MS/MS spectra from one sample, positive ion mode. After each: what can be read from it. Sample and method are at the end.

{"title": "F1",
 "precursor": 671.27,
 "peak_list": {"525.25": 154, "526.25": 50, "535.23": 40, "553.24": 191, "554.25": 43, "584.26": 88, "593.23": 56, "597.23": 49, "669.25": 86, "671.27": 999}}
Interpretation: Tentative composition C33H44NaO13+. Estimated probability 0.58. Eluted at 4.1 min.

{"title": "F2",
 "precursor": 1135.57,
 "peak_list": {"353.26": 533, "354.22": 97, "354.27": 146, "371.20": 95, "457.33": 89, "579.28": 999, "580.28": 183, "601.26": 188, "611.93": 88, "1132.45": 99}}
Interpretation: Tentative composition C50H96NaO22S2+. This ion alone may not settle the call. Eluted at 5.0 min.

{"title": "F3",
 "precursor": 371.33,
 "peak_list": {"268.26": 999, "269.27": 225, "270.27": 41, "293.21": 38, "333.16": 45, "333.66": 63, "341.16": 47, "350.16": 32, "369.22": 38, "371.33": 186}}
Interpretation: Tentative composition C21H43N2O3+. Estimated probability 0.77. Eluted at 3.7 min.

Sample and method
Species: Cyanobacteria
Acquired on: maXis
Preparation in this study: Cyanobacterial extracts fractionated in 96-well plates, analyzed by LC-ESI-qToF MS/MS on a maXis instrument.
Method: LC-ESI-qToF MS/MS, maXis
Project: Cyanobacteria
